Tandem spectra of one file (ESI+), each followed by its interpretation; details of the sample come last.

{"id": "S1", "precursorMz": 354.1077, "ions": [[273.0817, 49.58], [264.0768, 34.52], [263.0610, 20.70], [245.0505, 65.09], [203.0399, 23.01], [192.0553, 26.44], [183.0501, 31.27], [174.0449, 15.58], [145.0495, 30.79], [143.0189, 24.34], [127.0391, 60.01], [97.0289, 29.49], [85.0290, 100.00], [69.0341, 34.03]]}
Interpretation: Neutral losses: C6H10O5 to 192.0553, C6H12O6 to 174.0449. By mass alone: 127.0391 C6H7O3+, 97.0289 C5H5O2+, 85.0290 C4H5O2+, 69.0341 C4H5O+. Formula: undetermined. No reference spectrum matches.

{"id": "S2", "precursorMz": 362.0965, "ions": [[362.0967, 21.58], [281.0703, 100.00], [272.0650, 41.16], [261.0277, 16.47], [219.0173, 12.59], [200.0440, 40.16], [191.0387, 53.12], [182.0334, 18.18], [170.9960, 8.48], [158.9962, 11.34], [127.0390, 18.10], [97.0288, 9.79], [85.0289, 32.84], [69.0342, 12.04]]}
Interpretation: Neutral losses: C6H10O5 to 200.0440, C6H12O6 to 182.0334. By mass alone: 127.0390 C6H7O3+, 97.0288 C5H5O2+, 85.0289 C4H5O2+. Formula: undetermined. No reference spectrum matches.

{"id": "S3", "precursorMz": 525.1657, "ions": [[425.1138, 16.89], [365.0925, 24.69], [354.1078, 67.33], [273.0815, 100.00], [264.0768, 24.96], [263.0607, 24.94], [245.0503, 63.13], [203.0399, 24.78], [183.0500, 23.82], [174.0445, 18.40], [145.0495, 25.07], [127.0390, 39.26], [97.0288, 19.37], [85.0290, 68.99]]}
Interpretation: By mass alone: 127.0390 C6H7O3+, 97.0288 C5H5O2+, 85.0290 C4H5O2+. Formula: undetermined. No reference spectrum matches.

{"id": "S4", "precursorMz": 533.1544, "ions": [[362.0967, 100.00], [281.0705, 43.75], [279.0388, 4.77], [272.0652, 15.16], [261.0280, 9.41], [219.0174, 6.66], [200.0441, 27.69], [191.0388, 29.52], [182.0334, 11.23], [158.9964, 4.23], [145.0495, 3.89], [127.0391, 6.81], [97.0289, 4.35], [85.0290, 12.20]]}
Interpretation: By mass alone: 127.0391 C6H7O3+, 85.0290 C4H5O2+. Formula: undetermined. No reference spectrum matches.

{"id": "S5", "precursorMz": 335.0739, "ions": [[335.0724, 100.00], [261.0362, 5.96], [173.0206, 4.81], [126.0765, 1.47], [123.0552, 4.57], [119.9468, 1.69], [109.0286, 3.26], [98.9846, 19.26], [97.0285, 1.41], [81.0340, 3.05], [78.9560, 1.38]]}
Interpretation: Neutral losses: C6H10O5 to 173.0206. By mass alone: 123.0552 C6H7N2O+, 109.0286 C6H5O2+, 97.0285 C5H5O2+, 81.0340 C5H5O+. Formula: undetermined. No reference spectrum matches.

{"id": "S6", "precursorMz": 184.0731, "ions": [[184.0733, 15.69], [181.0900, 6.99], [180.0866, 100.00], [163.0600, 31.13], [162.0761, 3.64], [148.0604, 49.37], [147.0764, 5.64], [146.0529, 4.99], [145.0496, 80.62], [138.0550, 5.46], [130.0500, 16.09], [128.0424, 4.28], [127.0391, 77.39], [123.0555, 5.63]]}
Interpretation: Composition C5H15NO4P+; not identified further. This scan alone may not settle the call.

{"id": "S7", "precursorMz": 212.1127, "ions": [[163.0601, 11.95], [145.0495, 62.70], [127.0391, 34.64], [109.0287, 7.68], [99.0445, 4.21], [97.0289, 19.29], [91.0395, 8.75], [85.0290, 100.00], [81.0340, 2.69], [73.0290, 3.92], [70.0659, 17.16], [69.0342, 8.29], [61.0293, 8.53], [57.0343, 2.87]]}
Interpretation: Tentatively Methyl beta-galactoside, COC1OC(CO)C(O)C(O)C1O or a related isomer (C7H14O6, [M+NH4]+). Class: Organooxygen compounds.
Peak assignments: 61.0293 C2H5O2+ | 69.0342 C4H5O+ | 85.0290 C4H5O2+ | 91.0395 C3H7O3+ | 97.0289 C5H5O2+ | 99.0445 C5H7O2+ | 109.0287 C6H5O2+ | 127.0391 C6H7O3+ loss of CH11NO3 | 145.0495 C6H9O4+ loss of CH9NO2 | 163.0601 C6H11O5+ loss of CH7NO
Structure candidates for C7H14O6 [M+NH4]+, most likely first: Methyl beta-galactoside, COC1OC(CO)C(O)C(O)C1O 0.50 | 1-(5-hydroxy-4-methoxy-1,3-dioxan-2-yl)ethane-1,2-diol, COC1OC(C(O)CO)OCC1O 0.11 | something else 0.39

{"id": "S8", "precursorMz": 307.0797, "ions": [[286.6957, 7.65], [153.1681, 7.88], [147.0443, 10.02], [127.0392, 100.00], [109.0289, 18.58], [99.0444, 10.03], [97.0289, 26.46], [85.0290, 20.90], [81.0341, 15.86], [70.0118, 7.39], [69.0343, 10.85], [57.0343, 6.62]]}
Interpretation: By mass alone: 127.0392 C6H7O3+, 109.0289 C6H5O2+, 99.0444 C5H7O2+, 97.0289 C5H5O2+, 85.0290 C4H5O2+, 81.0341 C5H5O+. Formula: undetermined. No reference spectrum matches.

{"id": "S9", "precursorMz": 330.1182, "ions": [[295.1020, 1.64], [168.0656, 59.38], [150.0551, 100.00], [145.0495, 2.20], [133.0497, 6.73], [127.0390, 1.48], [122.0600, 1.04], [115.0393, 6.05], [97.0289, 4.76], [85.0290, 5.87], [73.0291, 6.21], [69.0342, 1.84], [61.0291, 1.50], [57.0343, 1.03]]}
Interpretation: Tentatively Lithospermoside, N#CC=C1C=CC(O)C(O)C1OC1OC(CO)C(O)C(O)C1O or a related isomer (C14H19NO8, [M+H]+).
Peak assignments: 73.0291 C3H5O2+ | 85.0290 C4H5O2+ | 97.0289 C5H5O2+ | 115.0393 C5H7O3+ | 133.0497 C5H9O4+ | 150.0551 C8H8NO2+ | 168.0656 C8H10NO3+
Structure candidates for C14H19NO8 [M+H]+, most likely first: Lithospermoside, N#CC=C1C=CC(O)C(O)C1OC1OC(CO)C(O)C(O)C1O 0.47 | something else 0.53

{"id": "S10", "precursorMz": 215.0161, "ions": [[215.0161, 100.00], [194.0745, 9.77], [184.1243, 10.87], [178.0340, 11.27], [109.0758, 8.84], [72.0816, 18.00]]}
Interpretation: Composition C6H8NaO7+; not identified further. This ion alone may not settle the call.

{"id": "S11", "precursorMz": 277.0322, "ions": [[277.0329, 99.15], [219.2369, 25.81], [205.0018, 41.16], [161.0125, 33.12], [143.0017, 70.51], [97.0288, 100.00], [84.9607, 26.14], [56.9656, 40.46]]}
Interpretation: [M+H]+ of C6H13O10P; best candidate, uncertain: 6-phosphogluconic acid, O=C(O)C(O)C(O)C(O)C(O)COP(=O)(O)O.

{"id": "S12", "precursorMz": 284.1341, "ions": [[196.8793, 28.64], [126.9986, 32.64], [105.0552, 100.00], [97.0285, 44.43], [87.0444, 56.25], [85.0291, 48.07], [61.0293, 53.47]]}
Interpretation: Tentative composition C10H22NO8+.
Peak assignments: 61.0293 C2H5O2+ | 85.0291 C4H5O2+ | 87.0444 C4H7O2+ | 97.0285 C5H5O2+ | 105.0552 C4H9O3+

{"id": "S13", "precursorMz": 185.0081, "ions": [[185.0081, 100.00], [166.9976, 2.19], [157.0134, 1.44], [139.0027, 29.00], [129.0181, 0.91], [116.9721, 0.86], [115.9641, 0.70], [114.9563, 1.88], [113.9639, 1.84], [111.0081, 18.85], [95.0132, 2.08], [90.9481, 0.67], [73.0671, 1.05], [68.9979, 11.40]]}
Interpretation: [M+H]+ of C7H4O6; best candidate, uncertain: Chelidonic acid, O=C(O)c1cc(=O)cc(C(=O)O)o1.
Peak assignments: 68.9979 C3HO2+ | 95.0132 C5H3O2+ loss of C2H2O4 | 111.0081 C5H3O3+ loss of C2H2O3 | 157.0134 C6H5O5+ loss of CO | 185.0081 C7H5O6+ precursor
Structure candidates for C7H4O6 [M+H]+, most likely first: Chelidonic acid, O=C(O)c1cc(=O)cc(C(=O)O)o1 0.54 | 4-oxopyran-2,5-dicarboxylic acid, O=C(O)c1cc(=O)c(C(=O)O)co1 0.07 | 6-formyloxy-4-oxopyran-2-carboxylic acid, O=COc1cc(=O)cc(C(=O)O)o1 0.04 | 4,5,6-trihydroxy-1,3-benzodioxol-2-one, O=c1oc2cc(O)c(O)c(O)c2o1 0.04 | something else 0.31

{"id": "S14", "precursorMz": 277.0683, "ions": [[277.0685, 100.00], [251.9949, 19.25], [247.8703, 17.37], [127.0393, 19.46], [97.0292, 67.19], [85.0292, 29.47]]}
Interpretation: Ion C9H18KO7+, likely [M+K]+ of C9H18O7; structure open. This ion alone may not settle the call.
Peak assignments: 85.0292 C4H5O2+ | 97.0292 C5H5O2+ | 127.0393 C6H7O3+ | 277.0685 C9H18KO7+ precursor

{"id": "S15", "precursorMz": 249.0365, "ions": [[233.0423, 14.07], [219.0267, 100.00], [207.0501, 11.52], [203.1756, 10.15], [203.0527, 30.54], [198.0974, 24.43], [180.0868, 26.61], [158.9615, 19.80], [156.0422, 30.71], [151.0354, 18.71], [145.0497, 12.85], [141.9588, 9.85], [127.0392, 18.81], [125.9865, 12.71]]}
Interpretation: Neutral losses: CH2O to 219.0267. By mass alone: 145.0497 C6H9O4+, 127.0392 C6H7O3+. Formula: undetermined. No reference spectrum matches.

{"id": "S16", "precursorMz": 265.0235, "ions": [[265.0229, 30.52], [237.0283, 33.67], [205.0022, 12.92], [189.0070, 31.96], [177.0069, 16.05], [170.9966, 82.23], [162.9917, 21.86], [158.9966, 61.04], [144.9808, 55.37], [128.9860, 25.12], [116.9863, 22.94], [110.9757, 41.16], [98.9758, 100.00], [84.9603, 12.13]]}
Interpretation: Reads as calcium adduct ion (CaC7H13O8+).

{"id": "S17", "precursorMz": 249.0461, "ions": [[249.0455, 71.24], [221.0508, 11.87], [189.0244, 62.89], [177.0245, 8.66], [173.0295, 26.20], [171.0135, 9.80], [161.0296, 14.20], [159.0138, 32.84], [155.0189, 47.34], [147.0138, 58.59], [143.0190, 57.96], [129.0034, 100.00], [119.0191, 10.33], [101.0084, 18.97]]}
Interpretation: Neutral losses: CO to 221.0508, C2H4O2 to 189.0244. Formula: undetermined. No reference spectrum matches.

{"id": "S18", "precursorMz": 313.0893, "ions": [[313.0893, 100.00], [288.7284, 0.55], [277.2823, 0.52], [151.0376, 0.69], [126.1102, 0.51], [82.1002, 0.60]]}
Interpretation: Composition C12H18NaO8+; not identified further. This ion alone may not settle the call.

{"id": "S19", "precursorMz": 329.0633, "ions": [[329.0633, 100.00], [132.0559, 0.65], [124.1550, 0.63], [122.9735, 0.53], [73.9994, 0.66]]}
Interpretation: Composition C12H18KO8+; not identified further. This ion alone may not settle the call.

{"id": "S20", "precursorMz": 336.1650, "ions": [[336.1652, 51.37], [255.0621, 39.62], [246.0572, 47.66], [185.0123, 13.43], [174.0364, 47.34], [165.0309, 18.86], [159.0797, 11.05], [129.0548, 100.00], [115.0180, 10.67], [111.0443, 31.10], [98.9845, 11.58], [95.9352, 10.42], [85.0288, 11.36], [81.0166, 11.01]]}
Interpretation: By mass alone: 129.0548 C6H9O3+, 111.0443 C6H7O2+, 85.0288 C4H5O2+. Formula: undetermined. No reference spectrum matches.

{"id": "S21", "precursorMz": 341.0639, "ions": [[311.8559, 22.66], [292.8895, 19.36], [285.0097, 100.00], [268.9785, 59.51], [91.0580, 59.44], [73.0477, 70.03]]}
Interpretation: Likely siloxane background ion.

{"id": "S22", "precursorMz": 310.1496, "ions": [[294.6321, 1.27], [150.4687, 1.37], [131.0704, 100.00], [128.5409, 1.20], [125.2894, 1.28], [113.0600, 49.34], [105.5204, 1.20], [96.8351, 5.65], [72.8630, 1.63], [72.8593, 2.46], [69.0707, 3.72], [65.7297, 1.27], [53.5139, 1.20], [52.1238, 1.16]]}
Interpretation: Composition C12H24NO8+; not identified further.
Peak assignments: 113.0600 C6H9O2+ | 131.0704 C6H11O3+
Structure candidates for C12H20O8 [M+NH4]+, most likely first: Parasorboside, CC1CC(OC2OC(CO)C(O)C(O)C2O)CC(=O)O1 0.23 | CC1(C)COC(=O)C1OC1OC(CO)C(O)C(O)C1O 0.14 | (3,4,5,6-tetrahydroxyoxan-2-yl)methyl 5-oxohexanoate, CC(=O)CCCC(=O)OCC1OC(O)C(O)C(O)C1O 0.03 | something else 0.60

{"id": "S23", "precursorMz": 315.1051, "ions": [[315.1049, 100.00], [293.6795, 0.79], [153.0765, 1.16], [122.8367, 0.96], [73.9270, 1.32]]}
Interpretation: Composition C12H20NaO8+; not identified further. This ion alone may not settle the call.

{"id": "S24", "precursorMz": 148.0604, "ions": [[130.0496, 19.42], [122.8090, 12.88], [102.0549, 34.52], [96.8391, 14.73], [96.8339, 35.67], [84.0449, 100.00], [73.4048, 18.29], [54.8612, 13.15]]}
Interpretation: glutamic acid, NC(CCC(=O)O)C(=O)O; C5H9NO4, [M+H]+. No standard was run.
Peak assignments: 84.0449 C4H6NO+ loss of CH2O2 + H2O | 102.0549 C4H8NO2+ loss of CH2O2 | 130.0496 C5H8NO3+ loss of H2O
Structure candidates for C5H9NO4 [M+H]+, most likely first: glutamic acid, NC(CCC(=O)O)C(=O)O 0.94 | something else 0.06

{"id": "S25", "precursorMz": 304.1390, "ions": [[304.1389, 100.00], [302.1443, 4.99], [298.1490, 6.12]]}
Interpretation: Composition C13H22NO7+; not identified further. This scan alone may not settle the call.

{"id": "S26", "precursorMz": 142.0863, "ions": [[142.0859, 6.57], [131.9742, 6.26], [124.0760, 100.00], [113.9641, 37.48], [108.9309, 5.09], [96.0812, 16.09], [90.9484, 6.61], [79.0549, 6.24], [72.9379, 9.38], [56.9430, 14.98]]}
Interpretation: Tentative composition C7H12NO2+. The call may need more than this one scan.
Peak assignments: 79.0549 C6H7+ loss of CH5NO2 | 96.0812 C6H10N+ loss of CH2O2 | 124.0760 C7H10NO+ loss of H2O | 142.0859 C7H12NO2+ precursor

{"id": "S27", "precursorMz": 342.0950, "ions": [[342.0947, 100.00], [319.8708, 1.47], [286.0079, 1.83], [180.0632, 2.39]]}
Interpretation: Composition C13H21KNO7+; not identified further. This ion alone may not settle the call.

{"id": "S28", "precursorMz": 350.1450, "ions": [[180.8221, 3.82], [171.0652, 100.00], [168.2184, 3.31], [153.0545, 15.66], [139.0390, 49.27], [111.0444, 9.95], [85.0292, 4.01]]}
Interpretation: Tentatively COc1ccc(O)c(OC2OC(CO)C(O)C(O)C2O)c1OC or a related isomer (C14H20O9, [M+NH4]+).
Peak assignments: 85.0292 C4H5O2+ | 111.0444 C6H7O2+ | 139.0390 C7H7O3+ | 153.0545 C8H9O3+ | 171.0652 C8H11O4+
Structure candidates for C14H20O9 [M+NH4]+, most likely first: Koaburaside, COc1cc(OC2OC(CO)C(O)C(O)C2O)cc(OC)c1O 0.23 | Leonuriside A, COc1cc(O)cc(OC)c1OC1OC(CO)C(O)C(O)C1O 0.10 | COc1ccc(O)c(OC2OC(CO)C(O)C(O)C2O)c1OC 0.05 | something else 0.62

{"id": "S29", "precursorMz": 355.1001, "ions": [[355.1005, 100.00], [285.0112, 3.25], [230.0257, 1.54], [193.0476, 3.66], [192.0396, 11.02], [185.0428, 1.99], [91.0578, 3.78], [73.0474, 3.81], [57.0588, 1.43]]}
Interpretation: Tentatively Leonuriside A, COc1cc(O)cc(OC)c1OC1OC(CO)C(O)C(O)C1O or a related isomer (C14H20O9, [M+Na]+).
Peak assignments: 185.0428 C6H10NaO5+ | 192.0396 C8H9NaO4+• | 193.0476 C8H10NaO4+ | 355.1005 C14H20NaO9+ precursor
Structure candidates for C14H20O9 [M+Na]+, most likely first: Leonuriside A, COc1cc(O)cc(OC)c1OC1OC(CO)C(O)C(O)C1O 0.08 | Koaburaside, COc1cc(OC2OC(CO)C(O)C(O)C2O)cc(OC)c1O 0.06 | something else 0.86
